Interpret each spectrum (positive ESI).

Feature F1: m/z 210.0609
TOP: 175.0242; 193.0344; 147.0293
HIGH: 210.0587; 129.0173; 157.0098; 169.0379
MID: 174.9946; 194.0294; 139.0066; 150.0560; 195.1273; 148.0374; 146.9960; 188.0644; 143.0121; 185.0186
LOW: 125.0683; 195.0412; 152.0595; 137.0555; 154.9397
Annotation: [M+NH4]+ of C6H8O7, probably Citric acid, O=C(O)CC(O)(CC(=O)O)C(=O)O. Likely class: Carboxylic acids and derivatives. (p = 0.78). Eluted at 24 s.
Structure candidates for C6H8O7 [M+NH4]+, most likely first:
- Citric acid, O=C(O)CC(O)(CC(=O)O)C(=O)O 0.78
- Isocitric acid, O=C(O)CC(C(=O)O)C(O)C(=O)O 0.03
- not listed 0.19
Fragment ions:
- 210.0587 C6H12NO7+ precursor
- 194.0294 C5H8NO7+ (CH4 lost)
- 193.0344 C6H9O7+ (NH3 lost)
- 175.0242 C6H7O6+ (H2O + NH3 lost)
- 147.0293 C5H7O5+ (CH5NO2 lost)
- 129.0173 C5H5O4+ (CH7NO3 lost)

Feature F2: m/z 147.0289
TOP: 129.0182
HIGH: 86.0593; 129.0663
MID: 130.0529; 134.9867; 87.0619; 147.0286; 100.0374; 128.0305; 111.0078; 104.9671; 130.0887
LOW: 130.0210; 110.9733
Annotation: Ion C5H7O5+, likely [M+H]+ of C5H6O5; structure open. A better scan would help confirm this. (p = 0.78). Eluted at 28 s.
Structure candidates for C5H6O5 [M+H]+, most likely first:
- Acetonedicarboxylic acid, O=C(O)CC(=O)CC(=O)O 0.26
- 3-oxo-3-(2-oxoethoxy)propanoic acid, O=CCOC(=O)CC(=O)O 0.04
- not listed 0.70
Fragment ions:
- 147.0286 C5H7O5+ precursor
- 129.0182 C5H5O4+ (H2O lost)
- 111.0078 C5H3O3+ (2 H2O lost)

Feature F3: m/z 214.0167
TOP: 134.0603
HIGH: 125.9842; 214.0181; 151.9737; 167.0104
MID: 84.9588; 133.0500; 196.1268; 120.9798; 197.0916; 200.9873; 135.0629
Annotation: Ion C8H8NO4S+, likely [M+H]+ of C8H7NO4S; structure open. A better scan would help confirm this. (p = 0.79). Eluted at 109 s.
Structure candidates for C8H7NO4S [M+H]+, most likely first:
- Indoxyl sulfate, O=S(=O)(O)Oc1c[nH]c2ccccc12 0.39
- not listed 0.61
Fragment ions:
- 214.0181 C8H8NO4S+ precursor
- 134.0603 C8H8NO+ (SO3 lost)

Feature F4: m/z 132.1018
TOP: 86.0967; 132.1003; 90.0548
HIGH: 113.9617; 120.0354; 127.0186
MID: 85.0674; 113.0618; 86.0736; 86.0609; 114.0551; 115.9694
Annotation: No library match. Ranked ion formulas (unconfirmed): C6H14NO2+ (48% of fragment height). Losses from the precursor: C3H6 to 90.0548, CH2O2 to 86.0967, C2H6O to 86.0609. Eluted at 37 s.

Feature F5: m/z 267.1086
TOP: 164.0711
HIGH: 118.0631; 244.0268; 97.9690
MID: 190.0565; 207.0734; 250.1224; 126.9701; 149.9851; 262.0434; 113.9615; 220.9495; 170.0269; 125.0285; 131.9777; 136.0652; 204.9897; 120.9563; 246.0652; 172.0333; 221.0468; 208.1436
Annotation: Best ion formula, uncertain: C11H15N4O4+. Much of the strong signal is not assigned to this ion. Eluted at 117 s.

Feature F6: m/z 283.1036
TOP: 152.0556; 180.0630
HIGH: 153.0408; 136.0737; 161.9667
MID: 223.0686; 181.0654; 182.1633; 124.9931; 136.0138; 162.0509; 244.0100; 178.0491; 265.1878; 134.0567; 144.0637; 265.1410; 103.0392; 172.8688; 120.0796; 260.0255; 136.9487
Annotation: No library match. Ranked ion formulas (unconfirmed): C11H15N4O5+ (59% of fragment height). Eluted at 47 s.

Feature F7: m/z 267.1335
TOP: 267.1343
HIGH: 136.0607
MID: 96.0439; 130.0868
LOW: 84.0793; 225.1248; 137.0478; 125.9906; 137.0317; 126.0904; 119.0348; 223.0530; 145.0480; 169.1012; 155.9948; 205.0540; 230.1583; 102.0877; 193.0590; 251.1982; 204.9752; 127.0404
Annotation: Ion C13H19N2O4+, likely [M+H]+ of C13H18N2O4; structure open. Likely class: Carboxylic acids and derivatives. A better scan would help confirm this. (p = 0.71). Eluted at 44 s.
Fragment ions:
- 267.1343 C13H19N2O4+ precursor
- 225.1248 C11H17N2O3+ (C2H2O lost)
- 136.0607 C4H10NO4+
- 130.0868 C6H12NO2+
- 126.0904 C7H12NO+
- 119.0348 C4H7O4+
- 96.0439 C5H6NO+

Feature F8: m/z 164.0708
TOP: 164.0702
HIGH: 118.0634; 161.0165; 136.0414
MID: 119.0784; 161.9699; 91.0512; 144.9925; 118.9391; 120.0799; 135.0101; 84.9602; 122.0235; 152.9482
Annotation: Ion C9H10NO2+, likely [M+H]+ of C9H9NO2; structure open. Eluted at 121 s.

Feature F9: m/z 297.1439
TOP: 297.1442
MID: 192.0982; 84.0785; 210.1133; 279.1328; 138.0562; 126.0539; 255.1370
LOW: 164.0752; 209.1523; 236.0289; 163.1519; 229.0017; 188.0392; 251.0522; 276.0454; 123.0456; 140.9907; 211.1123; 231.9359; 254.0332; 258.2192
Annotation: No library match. Formula: undetermined. Losses from the precursor: H2O to 279.1328. Eluted at 110 s.

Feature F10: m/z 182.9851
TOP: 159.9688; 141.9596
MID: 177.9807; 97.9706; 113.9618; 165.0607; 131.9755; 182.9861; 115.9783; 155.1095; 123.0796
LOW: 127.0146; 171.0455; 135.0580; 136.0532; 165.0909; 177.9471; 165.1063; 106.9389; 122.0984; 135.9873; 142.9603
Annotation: Reads as inorganic or metal-containing ion. (p = 0.80). Eluted at 98 s.

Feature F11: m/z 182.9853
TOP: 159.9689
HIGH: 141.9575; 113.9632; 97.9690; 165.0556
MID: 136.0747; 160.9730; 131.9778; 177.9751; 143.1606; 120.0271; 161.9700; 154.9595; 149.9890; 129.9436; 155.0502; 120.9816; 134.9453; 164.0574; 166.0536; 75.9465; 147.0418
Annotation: Reads as inorganic or metal-containing ion. (p = 0.80). Eluted at 33 s.

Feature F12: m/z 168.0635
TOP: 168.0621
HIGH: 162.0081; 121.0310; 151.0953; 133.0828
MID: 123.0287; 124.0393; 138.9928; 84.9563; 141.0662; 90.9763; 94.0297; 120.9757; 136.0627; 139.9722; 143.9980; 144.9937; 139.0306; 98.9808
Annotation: Ion formula C6H11NNaO3+; adduct and structure open. This ion alone may not settle the call. Eluted at 45 s.

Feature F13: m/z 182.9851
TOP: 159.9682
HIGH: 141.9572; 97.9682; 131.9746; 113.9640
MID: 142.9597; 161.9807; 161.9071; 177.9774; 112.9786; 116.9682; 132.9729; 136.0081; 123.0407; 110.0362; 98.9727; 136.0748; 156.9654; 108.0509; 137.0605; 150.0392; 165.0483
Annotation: Reads as inorganic or metal-containing ion. (p = 0.80). Eluted at 67 s.

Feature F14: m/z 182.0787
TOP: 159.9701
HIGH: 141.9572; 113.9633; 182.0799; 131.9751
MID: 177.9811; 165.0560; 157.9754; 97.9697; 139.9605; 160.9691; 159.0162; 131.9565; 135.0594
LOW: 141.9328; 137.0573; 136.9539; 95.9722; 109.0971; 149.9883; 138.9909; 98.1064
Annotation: Reads as inorganic or metal-containing ion. (p = 0.80). Eluted at 94 s.

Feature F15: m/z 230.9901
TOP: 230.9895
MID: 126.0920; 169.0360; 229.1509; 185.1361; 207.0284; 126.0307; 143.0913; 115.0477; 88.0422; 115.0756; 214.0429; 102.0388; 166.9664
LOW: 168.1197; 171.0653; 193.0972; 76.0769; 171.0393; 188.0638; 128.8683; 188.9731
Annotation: Best ion formula, uncertain: C6H8KO7+. This ion alone may not settle the call. Eluted at 21 s.

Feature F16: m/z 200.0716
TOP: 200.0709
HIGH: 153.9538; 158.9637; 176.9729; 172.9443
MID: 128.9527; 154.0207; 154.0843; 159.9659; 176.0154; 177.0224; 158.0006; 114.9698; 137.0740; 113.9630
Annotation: Best ion formula, uncertain: C7H15NNaO2S+. This ion alone may not settle the call. Eluted at 73 s.

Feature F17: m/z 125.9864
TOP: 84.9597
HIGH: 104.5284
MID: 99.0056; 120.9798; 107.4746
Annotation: Reads as inorganic or metal-containing ion. (p = 0.80). Eluted at 66 s.

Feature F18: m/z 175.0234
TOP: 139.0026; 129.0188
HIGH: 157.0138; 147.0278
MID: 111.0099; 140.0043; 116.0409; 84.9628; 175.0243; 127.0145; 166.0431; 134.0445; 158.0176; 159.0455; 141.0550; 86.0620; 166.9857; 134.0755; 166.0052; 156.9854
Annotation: Tentatively Citric acid, O=C(O)CC(O)(CC(=O)O)C(=O)O (C6H8O7, [M+H-H2O]+). A better scan would help confirm this. (p = 0.63). Eluted at 27 s.
Structure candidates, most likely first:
- Citric acid, O=C(O)CC(O)(CC(=O)O)C(=O)O as [M+H-H2O]+ 0.63
- Aconitic acid, O=C(O)C=C(CC(=O)O)C(=O)O as [M+H]+ 0.07
- not listed 0.30
Fragment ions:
- 175.0243 C6H7O6+ precursor
- 157.0138 C6H5O5+ (H2O lost)
- 147.0278 C5H7O5+ (CO lost)
- 129.0188 C5H5O4+ (CH2O2 lost)

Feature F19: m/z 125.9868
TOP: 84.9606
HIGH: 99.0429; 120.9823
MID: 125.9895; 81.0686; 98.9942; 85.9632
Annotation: Reads as inorganic or metal-containing ion. (p = 0.80). Eluted at 87 s.

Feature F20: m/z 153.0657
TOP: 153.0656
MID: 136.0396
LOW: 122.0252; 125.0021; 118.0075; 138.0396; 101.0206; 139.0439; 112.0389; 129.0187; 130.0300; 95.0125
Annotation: Tentatively N1-Methyl-4-pyridone-3-carboxamide, Cn1ccc(=O)c(C(N)=O)c1 (C7H8N2O2, [M+H]+). (p = 0.65). Eluted at 43 s.
Structure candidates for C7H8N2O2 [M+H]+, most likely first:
- N1-Methyl-4-pyridone-3-carboxamide, Cn1ccc(=O)c(C(N)=O)c1 0.65
- not listed 0.35
Fragment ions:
- 153.0656 C7H9N2O2+ precursor
- 136.0396 C7H6NO2+ (NH3 lost)
- 112.0389 C5H6NO2+ (C2H3N lost)
- 95.0125 C5H3O2+ (C2H6N2 lost)

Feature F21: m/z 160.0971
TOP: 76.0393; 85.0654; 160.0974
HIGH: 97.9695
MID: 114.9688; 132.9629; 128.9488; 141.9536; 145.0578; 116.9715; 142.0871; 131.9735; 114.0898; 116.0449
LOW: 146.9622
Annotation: Ion C7H14NO3+, likely [M+H]+ of C7H13NO3; structure open. Likely class: Carboxylic acids and derivatives. A better scan would help confirm this. (p = 0.93). Eluted at 100 s.
Structure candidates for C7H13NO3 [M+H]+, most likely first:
- Gly-C5:0, CCCCC(=O)NCC(=O)O 0.06
- Isovalerylglycine, CC(C)CC(=O)NCC(=O)O 0.06
- not listed 0.88
Fragment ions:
- 160.0974 C7H14NO3+ precursor
- 142.0871 C7H12NO2+ (H2O lost)
- 85.0654 C5H9O+ (C2H5NO2 lost)
- 76.0393 C2H6NO2+ (C5H8O lost)

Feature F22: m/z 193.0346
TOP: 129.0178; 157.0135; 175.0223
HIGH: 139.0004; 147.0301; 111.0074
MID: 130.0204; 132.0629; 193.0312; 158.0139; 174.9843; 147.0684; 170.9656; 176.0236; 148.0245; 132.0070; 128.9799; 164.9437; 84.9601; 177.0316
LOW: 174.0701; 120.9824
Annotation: [M+H]+ of C6H8O7, probably Citric acid, O=C(O)CC(O)(CC(=O)O)C(=O)O. Likely class: Carboxylic acids and derivatives. A better scan would help confirm this. (p = 0.83). Eluted at 29 s.
Structure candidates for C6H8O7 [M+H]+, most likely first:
- Citric acid, O=C(O)CC(O)(CC(=O)O)C(=O)O 0.83
- not listed 0.17
Fragment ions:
- 175.0223 C6H7O6+ (H2O lost)
- 157.0135 C6H5O5+ (2 H2O lost)
- 147.0301 C5H7O5+ (CH2O2 lost)
- 129.0178 C5H5O4+ (CH2O2 + H2O lost)
- 111.0074 C5H3O3+ (CH6O4 lost)

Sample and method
Sample origin: Mus musculus
Instrument: Bruker impact HD (Q-TOF)
Preparation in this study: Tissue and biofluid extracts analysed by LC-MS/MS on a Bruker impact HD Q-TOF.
Time: embryonic day 17.5
Material: urine
Treatment: poly(I:C) (maternal immune stimulation)
Project: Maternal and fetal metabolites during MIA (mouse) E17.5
Tags: Microbiome, pregnancy, fetomaternal
